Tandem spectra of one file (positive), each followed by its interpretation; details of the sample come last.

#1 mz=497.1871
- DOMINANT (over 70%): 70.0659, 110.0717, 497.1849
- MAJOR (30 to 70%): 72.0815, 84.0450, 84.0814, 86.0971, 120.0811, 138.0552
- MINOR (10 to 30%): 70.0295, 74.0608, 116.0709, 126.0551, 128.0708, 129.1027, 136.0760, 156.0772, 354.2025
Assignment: Small ions: 156.0772 C6H10N3O2+, 138.0552 C7H8NO2+, 136.0760 C8H10NO+, 129.1027 C6H13N2O+, 128.0708 C6H10NO2+, 126.0551 C6H8NO2+, 120.0811 C8H10N+, 116.0709 C5H10NO2+, 110.0717 C5H8N3+, 86.0971 C5H12N+, 84.0814 C5H10N+, 84.0450 C4H6NO+. Possible markers: 136.0760 (tyrosine immonium), 120.0811 (phenylalanine immonium), 110.0717 (histidine immonium). Eluted at 7.7 min.

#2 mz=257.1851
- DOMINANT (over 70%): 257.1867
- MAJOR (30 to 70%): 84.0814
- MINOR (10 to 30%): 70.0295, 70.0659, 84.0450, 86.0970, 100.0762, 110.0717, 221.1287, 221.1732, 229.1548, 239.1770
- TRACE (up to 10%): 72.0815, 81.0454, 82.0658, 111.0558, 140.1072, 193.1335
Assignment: Tentative composition C13H25N2O3+. A better scan would help confirm this. Eluted at 7.8 min.
Peak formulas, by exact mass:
- 70.0295 C3H4NO+
- 70.0659 C4H8N+
- 72.0815 C4H10N+
- 81.0454 C4H5N2+
- 82.0658 C5H8N+
- 84.0450 C4H6NO+
- 84.0814 C5H10N+
- 86.0970 C5H12N+
- 100.0762 C5H10NO+
- 111.0558 C5H7N2O+
- 140.1072 C8H14NO+
- 193.1335 C11H17N2O+ (C2H8O2 lost)
- 229.1548 C11H21N2O3+ (C2H4 lost)
- 257.1867 C13H25N2O3+ precursor

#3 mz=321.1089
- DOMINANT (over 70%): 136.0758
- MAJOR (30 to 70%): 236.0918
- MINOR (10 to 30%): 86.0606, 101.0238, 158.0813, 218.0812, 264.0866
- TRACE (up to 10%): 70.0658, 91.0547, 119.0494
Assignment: Small ions: 158.0813 C7H12NO3+, 136.0758 C8H10NO+, 101.0238 C4H5O3+, 86.0606 C4H8NO+, 70.0658 C4H8N+. Possible markers: 136.0758 (tyrosine immonium). Formula candidates: C15H17N2O6+ 0.16. Eluted at 7.8 min.

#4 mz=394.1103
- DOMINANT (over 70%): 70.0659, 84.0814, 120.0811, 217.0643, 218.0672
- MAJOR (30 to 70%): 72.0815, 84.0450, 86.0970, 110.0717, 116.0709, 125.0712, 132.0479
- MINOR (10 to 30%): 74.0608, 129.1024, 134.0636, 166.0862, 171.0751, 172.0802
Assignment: Small ions: 129.1024 C6H13N2O+, 125.0712 C6H9N2O+, 120.0811 C8H10N+, 116.0709 C5H10NO2+, 110.0717 C5H8N3+, 86.0970 C5H12N+, 84.0814 C5H10N+, 84.0450 C4H6NO+, 74.0608 C3H8NO+. Possible markers: 120.0811 (phenylalanine immonium), 110.0717 (histidine immonium), 86.0970 (leucine or isoleucine immonium). Formula candidates: C17H21ClN5O2S+ 0.27. Eluted at 7.7 min.

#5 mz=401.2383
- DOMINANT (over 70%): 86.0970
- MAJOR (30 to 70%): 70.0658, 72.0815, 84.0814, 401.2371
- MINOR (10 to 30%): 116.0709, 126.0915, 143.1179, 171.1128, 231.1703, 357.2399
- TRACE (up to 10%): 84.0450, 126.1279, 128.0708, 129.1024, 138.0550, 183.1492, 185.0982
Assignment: Small ions: 171.1128 C8H15N2O2+, 143.1179 C7H15N2O+, 138.0550 C7H8NO2+, 129.1024 C6H13N2O+, 128.0708 C6H10NO2+, 126.1279 C8H16N+, 126.0915 C7H12NO+, 116.0709 C5H10NO2+, 86.0970 C5H12N+, 84.0814 C5H10N+, 84.0450 C4H6NO+, 72.0815 C4H10N+, 70.0658 C4H8N+. Possible markers: 86.0970 (leucine or isoleucine immonium), 84.0814 (lysine or pipecolate immonium), 70.0658 (proline immonium). Formula candidates: C18H33N4O6+ 0.49. Eluted at 7.9 min.

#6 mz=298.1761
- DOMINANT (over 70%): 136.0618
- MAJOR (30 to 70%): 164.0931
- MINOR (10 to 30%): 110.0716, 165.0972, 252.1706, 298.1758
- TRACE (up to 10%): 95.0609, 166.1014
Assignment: The ion is C14H24N3O4+. This ion alone may not settle the call. Eluted at 7.6 min.

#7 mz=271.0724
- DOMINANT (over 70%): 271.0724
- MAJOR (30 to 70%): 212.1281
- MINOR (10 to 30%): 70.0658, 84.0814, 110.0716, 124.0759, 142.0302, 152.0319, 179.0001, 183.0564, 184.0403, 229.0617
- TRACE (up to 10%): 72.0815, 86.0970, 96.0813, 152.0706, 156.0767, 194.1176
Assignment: Precursor loses C2H2O to 229.0617, C5H7NO3 to 142.0302. Small ions: 156.0767 C6H10N3O2+, 110.0716 C5H8N3+, 70.0658 C4H8N+. Possible markers: 110.0716 (histidine immonium), 70.0658 (proline immonium). Eluted at 7.8 min.

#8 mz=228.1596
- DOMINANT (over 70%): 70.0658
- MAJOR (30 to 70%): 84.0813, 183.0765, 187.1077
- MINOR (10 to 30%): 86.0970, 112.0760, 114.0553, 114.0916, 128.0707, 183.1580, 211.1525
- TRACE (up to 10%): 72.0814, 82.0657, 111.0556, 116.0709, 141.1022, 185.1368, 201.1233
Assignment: Likely formula C12H21NO3 ([M+H]+, ion C12H22NO3+). Eluted at 7.8 min.
Peak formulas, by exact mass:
- 70.0658 C4H8N+
- 72.0814 C4H10N+
- 82.0657 C5H8N+
- 84.0813 C5H10N+
- 86.0970 C5H12N+
- 112.0760 C6H10NO+
- 114.0553 C5H8NO2+
- 114.0916 C6H12NO+
- 116.0709 C5H10NO2+
- 128.0707 C6H10NO2+

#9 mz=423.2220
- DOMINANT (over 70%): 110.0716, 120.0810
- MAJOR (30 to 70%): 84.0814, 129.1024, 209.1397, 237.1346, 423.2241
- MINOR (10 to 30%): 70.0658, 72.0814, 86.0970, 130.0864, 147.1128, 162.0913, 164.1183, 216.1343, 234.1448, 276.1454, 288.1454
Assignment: Small ions: 164.1183 C9H14N3+, 147.1128 C6H15N2O2+, 130.0864 C6H12NO2+, 129.1024 C6H13N2O+, 120.0810 C8H10N+, 110.0716 C5H8N3+, 86.0970 C5H12N+, 84.0814 C5H10N+, 72.0814 C4H10N+, 70.0658 C4H8N+. Possible markers: 120.0810 (phenylalanine immonium), 110.0716 (histidine immonium), 86.0970 (leucine or isoleucine immonium). Eluted at 7.7 min.

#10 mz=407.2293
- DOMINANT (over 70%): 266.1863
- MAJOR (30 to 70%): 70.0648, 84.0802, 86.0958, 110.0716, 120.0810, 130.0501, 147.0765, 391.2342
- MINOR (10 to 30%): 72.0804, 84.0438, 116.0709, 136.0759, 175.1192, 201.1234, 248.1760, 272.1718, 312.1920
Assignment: Tentative composition C20H31N4O5+. The call may need more than this one scan. Eluted at 7.8 min.
Chance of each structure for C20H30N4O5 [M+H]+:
- Ile-Gln-Phe, CCC(C)C(N)C(=O)NC(CCC(N)=O)C(=O)NC(Cc1ccccc1)C(=O)O: 0.19
- Leu-Gln-Phe, CC(C)CC(N)C(=O)NC(CCC(N)=O)C(=O)NC(Cc1ccccc1)C(=O)O: 0.06
- something else: 0.75
Peak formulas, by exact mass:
- 70.0648 C4H8N+
- 72.0804 C4H10N+
- 84.0438 C4H6NO+
- 84.0802 C5H10N+
- 86.0958 C5H12N+
- 110.0716 C5H8N3+
- 116.0709 C5H10NO2+
- 120.0810 C8H10N+
- 130.0501 C5H8NO3+
- 136.0759 C8H10NO+
- 147.0765 C5H11N2O3+
- 175.1192 C6H15N4O2+
- 201.1234 C9H17N2O3+
- 248.1760 C14H22N3O+
- 266.1863 C14H24N3O2+
- 312.1920 C15H26N3O4+ (C5H5NO lost)

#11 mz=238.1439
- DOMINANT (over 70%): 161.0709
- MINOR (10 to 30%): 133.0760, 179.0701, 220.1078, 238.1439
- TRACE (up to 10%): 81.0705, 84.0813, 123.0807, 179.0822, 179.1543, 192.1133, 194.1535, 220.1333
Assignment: Tentative composition C13H20NO3+. Some main peaks are unassigned, so the spectrum may be mixed. Eluted at 7.9 min.

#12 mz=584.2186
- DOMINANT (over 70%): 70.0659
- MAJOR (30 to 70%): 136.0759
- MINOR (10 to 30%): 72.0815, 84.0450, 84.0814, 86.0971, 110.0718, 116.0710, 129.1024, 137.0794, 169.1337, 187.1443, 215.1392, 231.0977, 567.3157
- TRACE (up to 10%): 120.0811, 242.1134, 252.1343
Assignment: Small ions: 169.1337 C9H17N2O+, 136.0759 C8H10NO+, 129.1024 C6H13N2O+, 120.0811 C8H10N+, 116.0710 C5H10NO2+, 110.0718 C5H8N3+, 86.0971 C5H12N+, 84.0814 C5H10N+, 84.0450 C4H6NO+. Possible markers: 136.0759 (tyrosine immonium), 110.0718 (histidine immonium), 86.0971 (leucine or isoleucine immonium). Eluted at 7.8 min.

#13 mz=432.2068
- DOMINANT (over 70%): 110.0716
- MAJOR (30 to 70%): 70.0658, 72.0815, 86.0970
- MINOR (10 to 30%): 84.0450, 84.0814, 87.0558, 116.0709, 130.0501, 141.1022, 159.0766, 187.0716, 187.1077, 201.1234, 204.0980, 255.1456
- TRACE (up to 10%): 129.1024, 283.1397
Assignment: Small ions: 159.0766 C6H11N2O3+, 141.1022 C7H13N2O+, 130.0501 C5H8NO3+, 129.1024 C6H13N2O+, 116.0709 C5H10NO2+, 110.0716 C5H8N3+, 87.0558 C3H7N2O+, 86.0970 C5H12N+, 84.0814 C5H10N+, 84.0450 C4H6NO+, 72.0815 C4H10N+, 70.0658 C4H8N+. Possible markers: 110.0716 (histidine immonium), 84.0814 (lysine or pipecolate immonium), 70.0658 (proline immonium). Eluted at 7.7 min.

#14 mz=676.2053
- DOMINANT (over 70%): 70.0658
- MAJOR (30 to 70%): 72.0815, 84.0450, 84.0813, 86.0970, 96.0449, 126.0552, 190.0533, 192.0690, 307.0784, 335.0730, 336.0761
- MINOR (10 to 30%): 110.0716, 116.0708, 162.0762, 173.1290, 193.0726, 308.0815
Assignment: Small ions: 173.1290 C8H17N2O2+, 126.0552 C6H8NO2+, 116.0708 C5H10NO2+, 110.0716 C5H8N3+, 96.0449 C5H6NO+, 86.0970 C5H12N+, 84.0813 C5H10N+, 84.0450 C4H6NO+, 72.0815 C4H10N+, 70.0658 C4H8N+. Possible markers: 110.0716 (histidine immonium), 86.0970 (leucine or isoleucine immonium), 84.0813 (lysine or pipecolate immonium). Eluted at 7.9 min.

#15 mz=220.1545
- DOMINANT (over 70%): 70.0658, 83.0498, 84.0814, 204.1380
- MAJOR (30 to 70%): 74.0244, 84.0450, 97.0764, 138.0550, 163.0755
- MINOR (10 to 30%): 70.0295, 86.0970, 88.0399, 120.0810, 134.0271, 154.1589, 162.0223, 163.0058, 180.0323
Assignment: Likely formula C10H21NO4 ([M+H]+, ion C10H22NO4+). Eluted at 7.6 min.

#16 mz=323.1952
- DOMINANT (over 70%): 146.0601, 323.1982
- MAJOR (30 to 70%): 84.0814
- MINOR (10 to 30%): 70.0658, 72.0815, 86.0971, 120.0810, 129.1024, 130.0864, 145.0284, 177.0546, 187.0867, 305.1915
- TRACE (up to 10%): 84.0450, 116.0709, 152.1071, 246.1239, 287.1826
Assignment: Small ions: 152.1071 C9H14NO+, 130.0864 C6H12NO2+, 129.1024 C6H13N2O+, 120.0810 C8H10N+, 116.0709 C5H10NO2+, 86.0971 C5H12N+, 84.0814 C5H10N+, 84.0450 C4H6NO+, 72.0815 C4H10N+, 70.0658 C4H8N+. Possible markers: 120.0810 (phenylalanine immonium), 84.0814 (lysine or pipecolate immonium), 70.0658 (proline immonium). Eluted at 8.0 min.

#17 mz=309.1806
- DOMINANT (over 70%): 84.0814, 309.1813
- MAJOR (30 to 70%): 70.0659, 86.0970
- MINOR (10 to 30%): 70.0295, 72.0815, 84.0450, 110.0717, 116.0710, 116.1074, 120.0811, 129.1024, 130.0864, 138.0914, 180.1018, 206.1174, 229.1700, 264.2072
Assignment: Tentative composition C16H25N2O4+. Eluted at 7.7 min.
Peak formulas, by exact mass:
- 70.0295 C3H4NO+
- 70.0659 C4H8N+
- 72.0815 C4H10N+
- 84.0450 C4H6NO+
- 84.0814 C5H10N+
- 86.0970 C5H12N+
- 116.0710 C5H10NO2+
- 116.1074 C6H14NO+
- 120.0811 C8H10N+
- 129.1024 C6H13N2O+
- 130.0864 C6H12NO2+
- 138.0914 C8H12NO+
- 180.1018 C10H14NO2+
- 206.1174 C12H16NO2+
- 229.1700 C15H21N2+ (CH4O4 lost)
- 309.1813 C16H25N2O4+ precursor

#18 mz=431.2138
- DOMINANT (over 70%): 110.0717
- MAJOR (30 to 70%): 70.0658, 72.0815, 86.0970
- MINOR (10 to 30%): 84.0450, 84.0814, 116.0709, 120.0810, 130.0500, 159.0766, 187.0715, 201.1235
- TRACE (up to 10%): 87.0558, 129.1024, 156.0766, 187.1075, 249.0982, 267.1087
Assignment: Tentative composition C18H31N4O8+. Eluted at 7.7 min.
Peak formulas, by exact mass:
- 70.0658 C4H8N+
- 72.0815 C4H10N+
- 84.0450 C4H6NO+
- 84.0814 C5H10N+
- 86.0970 C5H12N+
- 87.0558 C3H7N2O+
- 110.0717 C5H8N3+
- 116.0709 C5H10NO2+
- 120.0810 C8H10N+
- 129.1024 C6H13N2O+
- 130.0500 C5H8NO3+
- 156.0766 C6H10N3O2+
- 159.0766 C6H11N2O3+
- 187.0715 C7H11N2O4+
- 187.1075 C8H15N2O3+
- 201.1235 C9H17N2O3+
- 249.0982 C10H17O7+

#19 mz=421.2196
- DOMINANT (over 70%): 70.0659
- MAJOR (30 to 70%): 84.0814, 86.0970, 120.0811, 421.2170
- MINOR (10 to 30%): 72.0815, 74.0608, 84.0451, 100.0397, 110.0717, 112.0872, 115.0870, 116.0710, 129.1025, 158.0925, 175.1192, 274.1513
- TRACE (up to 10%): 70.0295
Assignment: Small ions: 158.0925 C6H12N3O2+, 129.1025 C6H13N2O+, 120.0811 C8H10N+, 116.0710 C5H10NO2+, 115.0870 C5H11N2O+, 112.0872 C5H10N3+, 110.0717 C5H8N3+, 100.0397 C4H6NO2+, 86.0970 C5H12N+, 84.0814 C5H10N+, 84.0451 C4H6NO+, 72.0815 C4H10N+. Possible markers: 120.0811 (phenylalanine immonium), 110.0717 (histidine immonium), 86.0970 (leucine or isoleucine immonium). Eluted at 7.8 min.

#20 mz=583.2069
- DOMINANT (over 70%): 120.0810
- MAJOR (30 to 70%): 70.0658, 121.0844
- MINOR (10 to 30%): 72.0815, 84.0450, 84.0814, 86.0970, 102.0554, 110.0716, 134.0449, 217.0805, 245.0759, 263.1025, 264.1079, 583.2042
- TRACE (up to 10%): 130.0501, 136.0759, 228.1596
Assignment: Small ions: 136.0759 C8H10NO+, 130.0501 C5H8NO3+, 120.0810 C8H10N+, 110.0716 C5H8N3+, 102.0554 C4H8NO2+, 86.0970 C5H12N+, 84.0814 C5H10N+, 84.0450 C4H6NO+, 72.0815 C4H10N+, 70.0658 C4H8N+. Possible markers: 120.0810 (phenylalanine immonium), 86.0970 (leucine or isoleucine immonium), 84.0814 (lysine or pipecolate immonium). Eluted at 7.7 min.

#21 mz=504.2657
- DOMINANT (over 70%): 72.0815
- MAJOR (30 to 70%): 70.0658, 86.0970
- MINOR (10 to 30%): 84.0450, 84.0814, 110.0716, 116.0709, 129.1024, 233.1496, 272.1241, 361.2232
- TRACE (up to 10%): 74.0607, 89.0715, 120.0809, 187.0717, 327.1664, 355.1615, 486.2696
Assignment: Tentative composition C21H38N5O9+. A better scan would help confirm this. Eluted at 7.9 min.
Peak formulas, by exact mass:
- 70.0658 C4H8N+
- 72.0815 C4H10N+
- 74.0607 C3H8NO+
- 84.0450 C4H6NO+
- 84.0814 C5H10N+
- 86.0970 C5H12N+
- 89.0715 C3H9N2O+
- 110.0716 C5H8N3+
- 116.0709 C5H10NO2+
- 120.0809 C8H10N+
- 129.1024 C6H13N2O+
- 187.0717 C7H11N2O4+
- 233.1496 C10H21N2O4+
- 272.1241 C11H18N3O5+
- 355.1615 C15H23N4O6+

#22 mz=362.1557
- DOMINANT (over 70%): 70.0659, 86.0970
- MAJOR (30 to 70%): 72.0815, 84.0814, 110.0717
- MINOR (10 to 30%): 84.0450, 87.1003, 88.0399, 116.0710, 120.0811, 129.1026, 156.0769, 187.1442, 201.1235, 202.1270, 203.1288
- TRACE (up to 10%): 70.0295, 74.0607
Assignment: Small ions: 156.0769 C6H10N3O2+, 129.1026 C6H13N2O+, 120.0811 C8H10N+, 116.0710 C5H10NO2+, 110.0717 C5H8N3+, 88.0399 C3H6NO2+, 86.0970 C5H12N+, 84.0814 C5H10N+, 84.0450 C4H6NO+, 74.0607 C3H8NO+. Possible markers: 120.0811 (phenylalanine immonium), 110.0717 (histidine immonium), 86.0970 (leucine or isoleucine immonium). Eluted at 7.7 min.

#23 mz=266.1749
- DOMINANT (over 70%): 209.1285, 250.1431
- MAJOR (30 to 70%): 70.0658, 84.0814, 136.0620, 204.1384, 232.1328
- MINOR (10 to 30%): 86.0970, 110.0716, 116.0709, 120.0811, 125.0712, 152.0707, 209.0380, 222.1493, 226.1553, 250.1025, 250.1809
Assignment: Likely formula C15H23NO3 ([M+H]+, ion C15H24NO3+). Eluted at 8.0 min.
Peak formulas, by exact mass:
- 70.0658 C4H8N+
- 84.0814 C5H10N+
- 86.0970 C5H12N+
- 116.0709 C5H10NO2+
- 120.0811 C8H10N+
- 152.0707 C8H10NO2+
- 204.1384 C13H18NO+ (C2H6O2 lost)
- 222.1493 C13H20NO2+ (C2H4O lost)
- 232.1328 C14H18NO2+ (CH6O lost)

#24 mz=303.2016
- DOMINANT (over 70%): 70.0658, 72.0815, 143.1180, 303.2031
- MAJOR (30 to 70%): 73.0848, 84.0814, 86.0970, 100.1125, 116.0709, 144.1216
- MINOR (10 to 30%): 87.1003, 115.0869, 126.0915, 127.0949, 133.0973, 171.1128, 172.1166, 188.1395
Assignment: Small ions: 171.1128 C8H15N2O2+, 143.1180 C7H15N2O+, 133.0973 C5H13N2O2+, 126.0915 C7H12NO+, 116.0709 C5H10NO2+, 115.0869 C5H11N2O+, 100.1125 C6H14N+, 86.0970 C5H12N+, 84.0814 C5H10N+, 72.0815 C4H10N+, 70.0658 C4H8N+. Possible markers: 86.0970 (leucine or isoleucine immonium), 84.0814 (lysine or pipecolate immonium), 70.0658 (proline immonium). Formula candidates: C13H27N4O4+ 0.49. Eluted at 7.7 min.

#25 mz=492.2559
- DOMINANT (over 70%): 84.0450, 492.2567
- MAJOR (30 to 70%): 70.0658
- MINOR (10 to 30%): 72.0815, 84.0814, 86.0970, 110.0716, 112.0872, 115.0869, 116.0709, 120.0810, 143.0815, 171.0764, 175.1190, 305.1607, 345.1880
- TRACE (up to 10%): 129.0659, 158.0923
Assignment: Tentative composition C22H34N7O6+. Likely class: Polypeptides. Eluted at 7.7 min.
Chance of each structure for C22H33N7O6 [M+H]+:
- CC(=O)NC(CCC(N)=O)C(=O)NC(Cc1ccccc1)C(=O)NC(CCCNC(=N)N)C(=O)O (in silico): 0.11
- CC(=O)NC(CCC(=O)O)C(=O)NC(CCCN=C(N)N)C(=O)NC(Cc1ccccc1)C(N)=O: 0.04
- something else: 0.85
Peak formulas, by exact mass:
- 70.0658 C4H8N+
- 72.0815 C4H10N+
- 84.0450 C4H6NO+
- 84.0814 C5H10N+
- 86.0970 C5H12N+
- 110.0716 C5H8N3+
- 112.0872 C5H10N3+
- 115.0869 C5H11N2O+
- 116.0709 C5H10NO2+
- 120.0810 C8H10N+
- 129.0659 C5H9N2O2+
- 143.0815 C6H11N2O2+
- 158.0923 C6H12N3O2+
- 171.0764 C7H11N2O3+
- 175.1190 C6H15N4O2+
- 305.1607 C15H21N4O3+
- 345.1880 C13H25N6O5+
- 492.2567 C22H34N7O6+ precursor

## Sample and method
Species: Streptomyces pratensis
MS platform: Q Exactive
Study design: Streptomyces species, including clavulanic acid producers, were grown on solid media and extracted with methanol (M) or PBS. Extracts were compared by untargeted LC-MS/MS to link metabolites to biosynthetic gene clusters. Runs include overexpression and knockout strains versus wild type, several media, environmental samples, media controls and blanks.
Sample metadata: extract: PBS; genotype: wild type; medium: SY
Data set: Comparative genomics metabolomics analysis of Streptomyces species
